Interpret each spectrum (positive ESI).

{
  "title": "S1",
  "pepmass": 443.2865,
  "ms2": [[86.0968, 30, "C5H12N+"], [110.0717, 5, "C5H8N3+"], [116.0711, 15, "C5H10NO2+"], [120.0817, 15, "C8H10N+"], [121.0829, 4], [129.1046, 8], [132.1041, 4], [136.0765, 5, "C8H10NO+"], [142.1230, 5, "C8H16NO+"], [143.1185, 5, "C7H15N2O+"], [147.0458, 8, "C9H7O2+"], [157.1346, 6, "C8H17N2O+"], [187.1451, 100, "C9H19N2O2+"], [188.1483, 11], [197.1295, 5, "C10H17N2O2+"], [206.1180, 19, "C12H16NO2+"], [207.1190, 4], [215.1397, 39, "C10H19N2O3+"], [229.1556, 6, "C11H21N2O3+"], [243.1370, 5], [277.1921, 5, "C16H25N2O2+"], [381.1804, 5], [441.2439, 5]]
}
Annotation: Best ion formula, uncertain: C21H39N4O6+. Retention 3.4 min.

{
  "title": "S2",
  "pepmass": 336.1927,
  "ms2": [[86.0975, 6, "C5H12N+"], [110.0709, 5, "C5H8N3+"], [120.0813, 100, "C8H10N+"], [121.0833, 11], [136.0625, 5], [157.1002, 4], [177.1035, 27, "C10H13N2O+"], [205.1321, 5], [302.1759, 5], [316.1919, 4], [334.2092, 5]]
}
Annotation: [M+H]+ of C17H25N3O4; a weak lead is Gly-Phe-Ile, CCC(C)C(NC(=O)C(Cc1ccccc1)NC(=O)CN)C(=O)O or something close to it. Retention 3.5 min.
Ranked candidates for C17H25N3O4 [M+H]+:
  Gly-Phe-Leu, CC(C)CC(NC(=O)C(Cc1ccccc1)NC(=O)CN)C(=O)O: 0.08
  Gly-Phe-Ile, CCC(C)C(NC(=O)C(Cc1ccccc1)NC(=O)CN)C(=O)O: 0.07
  Phe-Gly-Leu, CC(C)CC(NC(=O)CNC(=O)C(N)Cc1ccccc1)C(=O)O: 0.05
  Phe-Gly-Ile, CCC(C)C(NC(=O)CNC(=O)C(N)Cc1ccccc1)C(=O)O: 0.04
  Gly-Leu-Phe, CC(C)CC(NC(=O)CN)C(=O)NC(Cc1ccccc1)C(=O)O: 0.03
  something else: 0.73

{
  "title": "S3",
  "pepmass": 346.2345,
  "ms2": [[74.0611, 11, "C3H8NO+"], [84.0443, 5, "C4H6NO+"], [86.0978, 100, "C5H12N+"], [101.0727, 5], [110.0713, 8, "C5H8N3+"], [120.0817, 17, "C8H10N+"], [125.1081, 9, "C7H13N2+"], [129.1021, 9, "C6H13N2O+"], [132.1022, 17, "C6H14NO2+"], [136.0757, 7, "C8H10NO+"], [141.1381, 6], [142.1241, 24, "C8H16NO+"], [143.1235, 5], [152.1103, 9], [168.0829, 5], [169.1327, 9], [175.1185, 5], [185.1334, 4, "C14H17+"], [187.1050, 5], [187.1445, 67, "C9H19N2O2+"], [188.1448, 8, "C13H18N+"], [197.1286, 9, "C10H17N2O2+"], [203.0838, 7], [215.1392, 18, "C10H19N2O3+"], [226.1209, 5], [233.1495, 47, "C10H21N2O4+"], [234.1535, 5], [243.1360, 5, "C11H19N2O4+"], [253.0973, 5], [273.1592, 6]]
}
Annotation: [M+H]+ of C16H31N3O5; a weak lead is Thr-Leu-Ile, CCC(C)C(NC(=O)C(CC(C)C)NC(=O)C(N)C(C)O)C(=O)O or something close to it. Likely class: Polypeptides. Retention 3.3 min.

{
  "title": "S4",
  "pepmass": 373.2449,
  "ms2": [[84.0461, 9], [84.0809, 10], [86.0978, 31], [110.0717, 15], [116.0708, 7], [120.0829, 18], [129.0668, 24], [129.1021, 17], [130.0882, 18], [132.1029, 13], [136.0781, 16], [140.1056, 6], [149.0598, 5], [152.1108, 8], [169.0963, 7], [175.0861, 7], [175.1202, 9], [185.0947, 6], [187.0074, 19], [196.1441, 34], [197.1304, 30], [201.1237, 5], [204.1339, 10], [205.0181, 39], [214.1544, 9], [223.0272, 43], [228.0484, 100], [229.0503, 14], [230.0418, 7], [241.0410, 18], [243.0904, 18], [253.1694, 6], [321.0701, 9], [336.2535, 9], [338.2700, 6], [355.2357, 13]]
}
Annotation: Best ion formula, uncertain: C17H33N4O5+. Much of the strong signal is not assigned to this ion. Retention 3.1 min.

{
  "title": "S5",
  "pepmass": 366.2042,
  "ms2": [[86.0967, 8, "C5H12N+"], [103.0549, 5, "C8H7+"], [110.0726, 4, "C5H8N3+"], [117.0707, 4, "C9H9+"], [120.0816, 100, "C8H10N+"], [121.0847, 12], [144.0823, 16, "C10H10N+"], [162.0920, 34, "C10H12NO+"], [163.0955, 4], [207.1137, 89, "C11H15N2O2+"], [208.1163, 7], [314.2135, 6], [332.2218, 4]]
}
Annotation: Likely formula C18H27N3O5 ([M+H]+, ion C18H28N3O5+). Likely class: Polypeptides. Retention 3.4 min.
Ranked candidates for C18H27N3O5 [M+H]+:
  Ser-Phe-Leu, CC(C)CC(NC(=O)C(Cc1ccccc1)NC(=O)C(N)CO)C(=O)O: 0.23
  Ser-Phe-Ile, CCC(C)C(NC(=O)C(Cc1ccccc1)NC(=O)C(N)CO)C(=O)O: 0.15
  something else: 0.62

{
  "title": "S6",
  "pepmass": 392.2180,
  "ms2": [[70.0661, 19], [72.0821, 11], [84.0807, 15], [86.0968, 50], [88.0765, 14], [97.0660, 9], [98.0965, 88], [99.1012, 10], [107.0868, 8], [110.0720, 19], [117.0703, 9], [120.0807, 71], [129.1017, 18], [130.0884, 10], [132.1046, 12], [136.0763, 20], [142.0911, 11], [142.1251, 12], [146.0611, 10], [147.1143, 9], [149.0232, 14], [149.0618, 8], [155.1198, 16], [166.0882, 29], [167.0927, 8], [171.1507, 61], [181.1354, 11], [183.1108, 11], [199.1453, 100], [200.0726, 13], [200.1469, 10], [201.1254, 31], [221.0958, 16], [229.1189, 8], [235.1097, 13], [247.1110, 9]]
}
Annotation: By mass alone: 171.1507 C9H19N2O+, 120.0807 C8H10N+, 117.0703 C9H9+, 107.0868 C8H11+, 98.0965 C6H12N+, 97.0660 C6H9O+, 88.0765 C4H10NO+, 86.0968 C5H12N+, 84.0807 C5H10N+, 72.0821 C4H10N+, 70.0661 C4H8N+. Retention 3.3 min.

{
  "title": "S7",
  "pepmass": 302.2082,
  "ms2": [[86.0974, 95, "C5H12N+"], [87.0999, 5], [132.1039, 15], [143.1187, 100, "C7H15N2O+"], [189.1227, 8]]
}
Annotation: Likely formula C14H27N3O4 ([M+H]+, ion C14H28N3O4+). This scan alone may not settle the call. Retention 3.2 min.

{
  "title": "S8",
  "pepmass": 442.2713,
  "ms2": [[72.0813, 6, "C4H10N+"], [86.0975, 8, "C5H12N+"], [107.0499, 13, "C7H7O+"], [110.0714, 5, "C5H8N3+"], [120.0815, 6, "C8H10N+"], [129.1027, 6, "C6H13N2O+"], [136.0768, 8, "C8H10NO+"], [187.1085, 7, "C8H15N2O3+"], [205.1341, 21, "C12H17N2O+"], [206.1193, 100, "C12H16NO2+"], [207.1213, 16], [220.1335, 5, "C13H18NO2+"], [223.1431, 4], [276.2094, 7, "C16H26N3O+"], [277.1924, 11, "C16H25N2O2+"], [294.2162, 8], [297.0765, 7], [357.0965, 11], [425.2450, 11, "C25H33N2O4+ loss of NH3"], [442.2687, 20, "C25H36N3O4+ (precursor)"]]
}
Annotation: Likely formula C25H35N3O4 ([M+H]+, ion C25H36N3O4+). Likely class: Phenols. Retention 3.3 min.
Ranked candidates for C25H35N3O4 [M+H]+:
  O=C(CCc1ccc(O)cc1)NCCCCNCCCNC(=O)CCc1ccc(O)cc1 (in silico): 0.09
  NCCCCN(CCCNC(=O)CCc1ccc(O)cc1)C(=O)CCc1ccc(O)cc1 (in silico): 0.08
  something else: 0.83

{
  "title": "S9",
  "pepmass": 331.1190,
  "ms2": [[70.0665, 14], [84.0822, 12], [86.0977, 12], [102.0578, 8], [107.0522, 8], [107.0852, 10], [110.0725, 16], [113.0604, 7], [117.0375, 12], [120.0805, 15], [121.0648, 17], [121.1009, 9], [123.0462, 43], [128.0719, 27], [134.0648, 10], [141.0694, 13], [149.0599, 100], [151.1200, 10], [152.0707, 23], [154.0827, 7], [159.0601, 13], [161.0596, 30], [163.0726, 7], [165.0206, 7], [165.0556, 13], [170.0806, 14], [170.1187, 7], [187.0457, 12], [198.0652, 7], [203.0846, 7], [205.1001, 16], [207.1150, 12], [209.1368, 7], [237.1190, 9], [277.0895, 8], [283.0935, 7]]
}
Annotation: By mass alone: 128.0719 C6H10NO2+, 86.0977 C5H12N+, 84.0822 C5H10N+, 70.0665 C4H8N+. Retention 3.4 min.

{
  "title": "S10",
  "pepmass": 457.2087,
  "ms2": [[83.0612, 10, "C4H7N2+"], [84.0450, 12, "C4H6NO+"], [86.0977, 5, "C5H12N+"], [101.0722, 14, "C4H9N2O+"], [107.0502, 8, "C7H7O+"], [110.0720, 9, "C5H8N3+"], [120.0817, 66, "C8H10N+"], [121.0834, 8], [129.0651, 6], [129.1023, 10, "C6H13N2O+"], [132.1030, 4, "C6H14NO2+"], [136.0764, 100, "C8H10NO+"], [137.0800, 18], [153.0674, 5, "C7H9N2O2+"], [166.0869, 29, "C9H12NO2+"], [173.1291, 19, "C8H17N2O2+"], [197.1276, 6], [201.1246, 8, "C9H17N2O3+"], [202.0863, 37, "C12H12NO2+"], [203.0938, 5], [215.1381, 8], [219.1144, 14, "C12H15N2O2+"], [243.1355, 8, "C11H19N2O4+"], [245.0436, 6], [246.1248, 75, "C13H16N3O2+"], [247.1087, 72, "C13H15N2O3+"], [248.1133, 12], [264.1339, 28, "C13H18N3O3+"], [265.0893, 4], [274.1186, 17, "C14H16N3O3+"], [275.1218, 4], [292.1289, 7, "C14H18N3O4+"], [329.1518, 5, "C18H21N2O4+"], [351.0868, 5], [439.1967, 10], [440.2008, 5]]
}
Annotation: Likely Gln-Tyr-Phe, NC(=O)CCC(N)C(=O)NC(Cc1ccc(O)cc1)C(=O)NC(Cc1ccccc1)C(=O)O or a close isomer (C23H28N4O6, [M+H]+). Likely class: Polypeptides. Retention 3.1 min.
Ranked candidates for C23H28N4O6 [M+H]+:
  Gln-Tyr-Phe, NC(=O)CCC(N)C(=O)NC(Cc1ccc(O)cc1)C(=O)NC(Cc1ccccc1)C(=O)O: 0.77
  something else: 0.23

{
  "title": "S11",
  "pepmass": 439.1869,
  "ms2": [[86.0982, 12], [116.0708, 4, "C5H10NO2+"], [120.0811, 15, "C8H10N+"], [129.1012, 8], [147.0448, 11, "C9H7O2+"], [173.1293, 8, "C8H17N2O2+"], [187.1434, 4], [201.0555, 100, "C12H9O3+"], [202.0593, 15], [204.1035, 10, "C12H14NO2+"], [206.1179, 9, "C12H16NO2+"], [215.1387, 6, "C10H19N2O3+"], [256.0611, 60, "C14H10NO4+"], [257.0631, 11], [265.0886, 8, "C17H13O3+"], [291.0658, 16, "C18H11O4+"], [296.1064, 8], [297.1120, 9, "C18H17O4+"], [298.1077, 15, "C17H16NO4+"], [299.1110, 6], [309.1156, 4, "C19H17O4+"], [323.0926, 75, "C19H15O5+"], [324.0931, 16], [394.1699, 11], [422.1602, 25, "C24H24NO6+ loss of NH3"], [423.1660, 7], [439.1869, 18, "C24H27N2O6+ (precursor)"]]
}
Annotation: Likely formula C24H26N2O6 ([M+H]+, ion C24H27N2O6+). Retention 3.4 min.

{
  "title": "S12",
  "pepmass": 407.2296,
  "ms2": [[70.0670, 9], [84.0451, 14, "C4H6NO+"], [84.0825, 15], [86.0977, 65, "C5H12N+"], [102.0548, 19, "C4H8NO2+"], [103.0552, 9], [107.0884, 11], [110.0719, 43, "C5H8N3+"], [116.0696, 9], [120.0813, 100, "C8H10N+"], [123.0434, 8], [129.0717, 10], [129.1039, 19, "C6H13N2O+"], [136.0738, 16], [138.0948, 8], [144.0802, 9], [146.0614, 11, "C9H8NO+"], [149.0603, 9, "C9H9O2+"], [152.1055, 8], [156.0784, 10, "C6H10N3O2+"], [166.0874, 49, "C9H12NO2+"], [167.0883, 11], [173.1293, 14, "C8H17N2O2+"], [175.1190, 8, "C6H15N4O2+"], [188.0735, 13], [197.1290, 33, "C10H17N2O2+"], [201.1248, 9, "C9H17N2O3+"], [202.1085, 10, "C9H16NO4+"], [215.1389, 48, "C10H19N2O3+"], [223.0930, 8], [231.1133, 25, "C13H15N2O2+"], [232.1128, 9, "C17H14N+"], [243.1338, 16, "C11H19N2O4+"], [249.1244, 23, "C13H17N2O3+"], [277.1264, 28], [405.2116, 10]]
}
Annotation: Likely formula C20H30N4O5 ([M+H]+, ion C20H31N4O5+). Retention 3.4 min.
Ranked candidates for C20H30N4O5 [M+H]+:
  Leu-Gln-Phe, CC(C)CC(N)C(=O)NC(CCC(N)=O)C(=O)NC(Cc1ccccc1)C(=O)O: 0.11
  CC(C)CC(N)C(=O)NC(CCC(=O)O)C(=O)NC(Cc1ccccc1)C(N)=O (in silico): 0.05
  Gln-Leu-Phe, CC(C)CC(NC(=O)C(N)CCC(N)=O)C(=O)NC(Cc1ccccc1)C(=O)O: 0.04
  something else: 0.80

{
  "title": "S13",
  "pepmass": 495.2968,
  "ms2": [[70.0664, 6, "C4H8N+"], [86.0973, 10, "C5H12N+"], [98.0963, 6, "C6H12N+"], [110.0718, 12, "C5H8N3+"], [112.1125, 16, "C7H14N+"], [120.0810, 10, "C8H10N+"], [129.1036, 11, "C6H13N2O+"], [129.1384, 5, "C7H17N2+"], [136.0770, 34, "C8H10NO+"], [137.0786, 7], [155.0825, 5, "C7H11N2O2+"], [155.1189, 6, "C8H15N2O+"], [166.0862, 7, "C9H12NO2+"], [169.1360, 10], [173.0938, 6, "C7H13N2O3+"], [187.1089, 5, "C8H15N2O3+"], [187.1447, 10, "C9H19N2O2+"], [195.0757, 5], [201.0888, 7, "C8H13N2O4+"], [213.0865, 5], [225.1090, 16], [226.0976, 6, "C13H12N3O+"], [235.1112, 5, "C15H13N3+•"], [253.0935, 9, "C10H13N4O4+"], [265.1194, 5, "C13H17N2O4+"], [267.1178, 5, "C21H15+"], [271.0986, 5], [293.1348, 6], [295.1160, 7], [295.1585, 12], [421.2100, 11], [452.2604, 10], [466.2694, 37, "C27H36N3O4+ loss of CH3N"], [467.2743, 8], [478.2702, 19, "C28H36N3O4+ loss of NH3"], [495.2965, 100, "C28H39N4O4+ (precursor)"]]
}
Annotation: Best ion formula, uncertain: C28H39N4O4+. Retention 3.1 min.
Ranked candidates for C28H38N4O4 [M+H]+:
  O=C1CC2NCCCNCCCCN(CCCN1)C(=O)CCc1ccc(O)c(c1)Oc1ccc2cc1 (in silico): 0.15
  something else: 0.85

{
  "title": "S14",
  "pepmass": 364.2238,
  "ms2": [[70.0650, 9, "C4H8N+"], [72.0816, 80, "C4H10N+"], [81.0716, 6], [84.0808, 12, "C5H10N+"], [86.0971, 17, "C5H12N+"], [104.0544, 25], [110.0730, 16], [110.0975, 10, "C7H12N+"], [120.0821, 57, "C8H10N+"], [121.1019, 6, "C9H13+"], [123.0800, 6], [129.1027, 17, "C6H13N2O+"], [131.0526, 7], [132.1031, 8, "C6H14NO2+"], [133.1025, 9, "C10H13+"], [136.0744, 17], [140.0677, 6], [147.1116, 6], [155.1213, 8], [156.1040, 7], [158.1006, 78], [159.1009, 14], [160.0965, 8], [166.0858, 45], [167.0898, 8], [171.1496, 100, "C9H19N2O+"], [172.1524, 13], [197.1263, 10], [199.1444, 10, "C10H19N2O2+"], [203.1219, 72], [204.1208, 11], [245.1149, 6], [249.1201, 6], [263.1395, 6, "C14H19N2O3+"], [265.1567, 19, "C14H21N2O3+ loss of C5H9NO"], [285.1866, 6]]
}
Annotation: Likely formula C19H29N3O4 ([M+H]+, ion C19H30N3O4+). Likely class: Polypeptides. Retention 3.3 min.

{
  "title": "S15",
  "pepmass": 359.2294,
  "ms2": [[84.0811, 5, "C5H10N+"], [86.0977, 62, "C5H12N+"], [87.0569, 6], [98.0234, 6, "C4H4NO2+"], [110.0706, 8], [113.1074, 8, "C6H13N2+"], [120.0804, 7, "C8H10N+"], [124.0393, 5, "C6H6NO2+"], [129.1034, 6, "C6H13N2O+"], [130.0869, 5, "C6H12NO2+"], [132.1022, 12, "C6H14NO2+"], [138.0918, 6, "C8H12NO+"], [141.1026, 58, "C7H13N2O+"], [142.1054, 6], [155.1182, 73, "C8H15N2O+"], [156.0767, 5, "C6H10N3O2+"], [156.1194, 8], [166.0867, 9, "C9H12NO2+"], [171.1133, 5, "C8H15N2O2+"], [183.1138, 49, "C9H15N2O2+"], [184.1162, 5], [200.1404, 100, "C9H18N3O2+"], [201.1394, 5, "C13H17N2+"], [229.1541, 5], [325.1748, 7]]
}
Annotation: Likely formula C16H30N4O5 ([M+H]+, ion C16H31N4O5+). Likely class: Polypeptides. Retention 3.1 min.
Ranked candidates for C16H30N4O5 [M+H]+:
  Asn-Leu-Leu, CC(C)CC(NC(=O)C(CC(C)C)NC(=O)C(N)CC(N)=O)C(=O)O: 0.30
  something else: 0.70

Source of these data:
Sample origin: Mus musculus
MS platform: maXis
Preparation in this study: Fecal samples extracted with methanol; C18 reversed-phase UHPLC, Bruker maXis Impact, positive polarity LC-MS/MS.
Material: feces
Method: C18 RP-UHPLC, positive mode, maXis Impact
Extract: methanol
Dataset: SEED Mouse Fecal
Keywords: mouse, fecal, SEED
Accession: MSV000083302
